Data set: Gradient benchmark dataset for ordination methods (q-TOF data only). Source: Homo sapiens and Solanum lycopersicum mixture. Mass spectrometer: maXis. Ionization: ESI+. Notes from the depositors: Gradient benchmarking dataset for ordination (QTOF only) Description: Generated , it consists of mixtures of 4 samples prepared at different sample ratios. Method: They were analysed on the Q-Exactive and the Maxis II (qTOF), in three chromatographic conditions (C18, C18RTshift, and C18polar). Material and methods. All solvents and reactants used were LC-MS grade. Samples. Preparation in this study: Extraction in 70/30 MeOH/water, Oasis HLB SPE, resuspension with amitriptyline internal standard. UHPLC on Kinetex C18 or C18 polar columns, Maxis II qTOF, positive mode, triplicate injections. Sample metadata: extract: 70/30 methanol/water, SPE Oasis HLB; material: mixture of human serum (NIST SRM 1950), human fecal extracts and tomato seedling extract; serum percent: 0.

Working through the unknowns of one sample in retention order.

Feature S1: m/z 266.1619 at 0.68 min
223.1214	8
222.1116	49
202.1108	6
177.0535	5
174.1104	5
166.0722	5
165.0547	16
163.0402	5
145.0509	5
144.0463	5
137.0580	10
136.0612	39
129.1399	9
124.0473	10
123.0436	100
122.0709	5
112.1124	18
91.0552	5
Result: Low-mass fragments fit 122.0709 C6H8N3+, 112.1124 C7H14N+.

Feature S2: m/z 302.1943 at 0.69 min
242.1212	8
241.0966	11
211.0833	13
202.1075	14 (C9H16NO4+ (C6H12O lost))
202.0907	13
184.0950	10
146.0633	9
145.0490	22 (C6H9O4+ (C9H19NO lost))
136.0747	12 (C8H10NO+ (C7H18O4 lost))
134.0574	16
130.0821	15
129.1044	9
128.1060	10 (C7H14NO+ (C8H14O4 lost))
123.1178	18
120.0775	8
103.0551	11 (C8H7+ (C7H21NO5 lost))
102.0906	100 (C5H12NO+)
84.0799	9 (C5H10N+)
Result: Best ion formula, uncertain: C15H28NO5+.

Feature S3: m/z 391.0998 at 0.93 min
311.1674	11
303.0562	11
275.0603	12
257.0865	8
247.0624	12
223.0604	100 (C11H11O5+ (C8H8O4 lost))
221.0798	13 (C12H13O4+ (C7H6O5 lost))
219.0627	9
205.0491	9 (C11H9O4+ (C8H10O5 lost))
181.0529	9
179.0367	12
177.0544	11 (C10H9O3+)
173.0179	7
165.0540	9 (C9H9O3+)
153.0175	19 (C7H5O4+)
149.0221	7 (C8H5O3+)
139.0390	12 (C7H7O3+)
127.0419	7
Result: Best ion formula, uncertain: C19H19O9+.

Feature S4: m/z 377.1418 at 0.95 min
377.1460	15 (C17H21N4O6+ precursor)
359.1364	6
355.1928	7
353.1766	4
337.1713	4
335.1684	7
333.1486	7
313.2026	4
244.0928	13
243.0874	100 (C12H11N4O2+ (C5H10O4 lost))
216.0784	16 (C13H12O3+•)
202.1092	5
201.1227	4 (C9H17N2O3+ (C8H4N2O3 lost))
200.0829	8
198.0675	4
173.0919	5
172.0863	26 (C10H10N3+)
133.9719	5 (C2NO6+)
Result: [M+H]+ of C17H20N4O6; best candidate, uncertain: Riboflavin, Cc1cc2nc3c(=O)[nH]c(=O)nc-3n(CC(O)C(O)C(O)CO)c2cc1C. Likely class: Pteridines and derivatives. This scan alone may not settle the call.
Chance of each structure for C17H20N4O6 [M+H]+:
- Riboflavin, Cc1cc2nc3c(=O)[nH]c(=O)nc-3n(CC(O)C(O)C(O)CO)c2cc1C: 69%
- Cc1cc2nc3[nH]c(=O)n(CC(O)C(O)C(O)CO)c(=O)c3nc2cc1C: 5%
- Cc1cc2nc(-c3nnco3)c(=O)n(CC(O)C(O)C(O)CO)c2cc1C: 3%
- Cc1cccc2c1nc1c(=O)n(C)c(=O)nc-1n2CC(O)C(O)C(O)CO: 3%
- none of these: 20%

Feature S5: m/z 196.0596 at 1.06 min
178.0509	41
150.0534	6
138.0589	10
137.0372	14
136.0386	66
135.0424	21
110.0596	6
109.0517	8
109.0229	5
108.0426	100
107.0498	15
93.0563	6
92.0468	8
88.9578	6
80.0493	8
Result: The ion is C9H10NO4+. This scan alone may not settle the call.

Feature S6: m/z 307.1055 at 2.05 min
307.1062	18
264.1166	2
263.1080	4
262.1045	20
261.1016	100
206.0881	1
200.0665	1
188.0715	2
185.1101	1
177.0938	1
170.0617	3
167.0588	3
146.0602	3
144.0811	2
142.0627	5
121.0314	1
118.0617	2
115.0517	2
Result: Mass differences fit CH2O2 to 261.1016. Candidate ion formulas, none certain: C10H19N4O5S+ (73% of fragment height).

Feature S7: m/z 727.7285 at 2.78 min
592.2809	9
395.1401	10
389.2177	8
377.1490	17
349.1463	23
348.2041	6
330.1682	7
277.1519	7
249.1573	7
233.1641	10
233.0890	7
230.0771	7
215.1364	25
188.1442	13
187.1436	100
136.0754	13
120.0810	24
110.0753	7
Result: Low-mass fragments fit 136.0754 C8H10NO+, 120.0810 C8H10N+. Often a marker: 120.0810 (phenylalanine immonium); isomers are possible.

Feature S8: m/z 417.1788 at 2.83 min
295.1131	6
294.1112	32 (C18H16NO3+ (C7H9NO lost))
248.1053	4
236.1043	4
235.0949	3
234.0900	19 (C16H12NO+ (C9H13NO3 lost))
205.0963	3
200.0695	4
190.0753	2
189.0728	10
188.0692	100
159.0900	2
146.0589	17 (C9H8NO+)
144.0799	4
131.0682	3
130.0642	27 (C9H8N+)
108.0522	4
107.0484	57 (C7H7O+)
Result: C25H25N2O4+; most likely C25H24N2O4 as [M+H]+. No structure assigned.

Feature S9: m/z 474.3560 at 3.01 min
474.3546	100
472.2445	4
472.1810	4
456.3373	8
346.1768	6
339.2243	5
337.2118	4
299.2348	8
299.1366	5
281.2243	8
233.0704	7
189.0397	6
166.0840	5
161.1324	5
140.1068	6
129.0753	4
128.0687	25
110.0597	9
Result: Best ion formula, uncertain: C29H48NO4+.

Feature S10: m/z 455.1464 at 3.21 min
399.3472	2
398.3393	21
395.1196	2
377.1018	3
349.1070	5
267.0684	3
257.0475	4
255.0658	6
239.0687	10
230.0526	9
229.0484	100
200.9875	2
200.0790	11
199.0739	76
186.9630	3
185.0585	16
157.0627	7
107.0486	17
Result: Candidate ion formulas, none certain: C20H27N2O8S+ (81% of fragment height).

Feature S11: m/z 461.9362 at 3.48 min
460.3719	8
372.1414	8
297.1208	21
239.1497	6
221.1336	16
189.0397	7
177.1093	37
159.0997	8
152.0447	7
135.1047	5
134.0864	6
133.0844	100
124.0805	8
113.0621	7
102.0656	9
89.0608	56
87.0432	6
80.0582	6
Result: Low-mass fragments fit 152.0447 C6H6N3O2+, 102.0656 C3H8N3O+, 87.0432 C4H7O2+.

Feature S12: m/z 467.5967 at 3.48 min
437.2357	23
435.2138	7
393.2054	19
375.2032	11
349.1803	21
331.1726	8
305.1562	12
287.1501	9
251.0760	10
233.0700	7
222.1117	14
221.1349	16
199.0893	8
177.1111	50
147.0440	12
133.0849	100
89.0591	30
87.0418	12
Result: Low-mass fragments fit 89.0591 C4H9O2+. Often a marker: 89.0591 (polyethylene glycol unit); isomers are possible.

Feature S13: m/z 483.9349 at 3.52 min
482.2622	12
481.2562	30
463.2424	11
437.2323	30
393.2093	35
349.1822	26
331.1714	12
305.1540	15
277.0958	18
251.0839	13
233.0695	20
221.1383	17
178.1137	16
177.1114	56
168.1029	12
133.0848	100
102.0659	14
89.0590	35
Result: Low-mass fragments fit 102.0659 C3H8N3O+, 89.0590 C4H9O2+. Often a marker: 89.0590 (polyethylene glycol unit); isomers are possible.

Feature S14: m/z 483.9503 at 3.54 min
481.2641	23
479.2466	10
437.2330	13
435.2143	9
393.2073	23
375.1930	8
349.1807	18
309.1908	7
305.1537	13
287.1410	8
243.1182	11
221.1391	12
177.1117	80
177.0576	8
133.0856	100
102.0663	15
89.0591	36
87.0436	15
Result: Low-mass fragments fit 133.0856 C6H13O3+, 89.0591 C4H9O2+, 87.0436 C4H7O2+. Often a marker: 133.0856 (polyethylene glycol unit), 89.0591 (polyethylene glycol unit); isomers are possible.

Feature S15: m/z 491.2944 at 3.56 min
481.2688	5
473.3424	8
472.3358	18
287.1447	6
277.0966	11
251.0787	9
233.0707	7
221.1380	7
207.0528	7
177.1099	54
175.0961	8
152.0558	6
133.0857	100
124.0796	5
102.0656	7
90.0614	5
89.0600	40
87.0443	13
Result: Low-mass fragments fit 133.0857 C6H13O3+, 102.0656 C3H8N3O+, 89.0600 C4H9O2+, 87.0443 C4H7O2+. Often a marker: 133.0857 (polyethylene glycol unit), 89.0600 (polyethylene glycol unit); isomers are possible.

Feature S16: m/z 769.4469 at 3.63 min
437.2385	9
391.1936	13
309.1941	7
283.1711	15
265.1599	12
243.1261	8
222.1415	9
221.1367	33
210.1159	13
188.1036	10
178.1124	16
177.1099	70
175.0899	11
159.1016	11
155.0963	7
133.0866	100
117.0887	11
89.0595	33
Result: Low-mass fragments fit 159.1016 C8H15O3+, 89.0595 C4H9O2+. Often a marker: 89.0595 (polyethylene glycol unit); isomers are possible.

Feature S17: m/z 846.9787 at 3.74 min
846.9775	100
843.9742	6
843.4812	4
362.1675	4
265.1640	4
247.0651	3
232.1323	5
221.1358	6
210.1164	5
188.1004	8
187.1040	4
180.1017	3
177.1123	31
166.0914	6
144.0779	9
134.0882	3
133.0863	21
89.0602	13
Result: Low-mass fragments fit 133.0863 C6H13O3+, 89.0602 C4H9O2+. Often a marker: 133.0863 (polyethylene glycol unit), 89.0602 (polyethylene glycol unit); isomers are possible.

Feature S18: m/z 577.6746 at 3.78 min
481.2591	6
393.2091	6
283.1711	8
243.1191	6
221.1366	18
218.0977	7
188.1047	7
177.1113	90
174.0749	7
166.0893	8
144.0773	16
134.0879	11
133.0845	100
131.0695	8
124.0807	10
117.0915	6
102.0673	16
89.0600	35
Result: Low-mass fragments fit 117.0915 C6H13O2+, 89.0600 C4H9O2+. Often a marker: 89.0600 (polyethylene glycol unit); isomers are possible.

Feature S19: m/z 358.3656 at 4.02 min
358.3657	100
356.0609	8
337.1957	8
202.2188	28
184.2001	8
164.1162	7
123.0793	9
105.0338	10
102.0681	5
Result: Best ion formula, uncertain: C22H48NO2+.

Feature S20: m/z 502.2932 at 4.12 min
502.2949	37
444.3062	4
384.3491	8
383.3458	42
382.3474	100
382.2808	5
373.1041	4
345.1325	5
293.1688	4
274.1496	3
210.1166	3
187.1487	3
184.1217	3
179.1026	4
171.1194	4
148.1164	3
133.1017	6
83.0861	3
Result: Best ion formula, uncertain: C27H45NNaO4S+. Another ion of the same compound would help confirm this.

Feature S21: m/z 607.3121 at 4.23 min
590.3088	19 (C33H42N4O6+•)
589.3004	38 (C33H41N4O6+ (H2O lost))
481.1322	28
480.1263	94
466.2320	42 (C26H32N3O5+ (C7H11NO2 lost))
465.2229	83 (C26H31N3O5+•)
464.2172	100 (C26H30N3O5+ (C7H13NO2 lost))
421.2315	26 (C22H33N2O6+ (C11H10N2O lost))
406.2093	24 (C21H30N2O6+•)
405.2015	13 (C21H29N2O6+)
349.2096	11
348.2035	14 (C19H28N2O4+•)
346.1964	17 (C15H28N3O6+)
315.0471	29 (C14H9N3O6+•)
301.1548	27 (C17H21N2O3+)
299.1393	25 (C17H19N2O3+)
180.1043	18
166.0855	13 (C9H12NO2+)
Result: C33H43N4O7+; most likely C33H42N4O7 as [M+H]+. No structure assigned. This scan alone may not settle the call.

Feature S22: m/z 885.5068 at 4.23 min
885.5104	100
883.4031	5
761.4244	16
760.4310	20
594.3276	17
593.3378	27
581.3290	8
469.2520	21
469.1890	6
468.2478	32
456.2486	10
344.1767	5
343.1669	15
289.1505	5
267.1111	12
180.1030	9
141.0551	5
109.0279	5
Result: Low-mass fragments fit 141.0551 C7H9O3+.

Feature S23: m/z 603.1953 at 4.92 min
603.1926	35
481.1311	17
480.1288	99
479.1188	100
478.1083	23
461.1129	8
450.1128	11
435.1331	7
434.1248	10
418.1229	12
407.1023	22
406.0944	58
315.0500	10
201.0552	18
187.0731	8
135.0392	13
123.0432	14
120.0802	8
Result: Low-mass fragments fit 120.0802 C8H10N+.

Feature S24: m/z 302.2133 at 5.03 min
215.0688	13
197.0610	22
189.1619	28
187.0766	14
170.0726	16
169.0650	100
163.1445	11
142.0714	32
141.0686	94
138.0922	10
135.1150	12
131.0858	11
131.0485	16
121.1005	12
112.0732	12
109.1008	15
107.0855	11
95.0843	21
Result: Low-mass fragments fit 131.0858 C10H11+, 109.1008 C8H13+, 107.0855 C8H11+.

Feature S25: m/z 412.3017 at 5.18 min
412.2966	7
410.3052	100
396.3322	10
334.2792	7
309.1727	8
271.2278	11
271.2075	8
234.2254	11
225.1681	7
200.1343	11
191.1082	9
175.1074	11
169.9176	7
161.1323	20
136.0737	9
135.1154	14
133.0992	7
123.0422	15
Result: Low-mass fragments fit 161.1323 C12H17+.
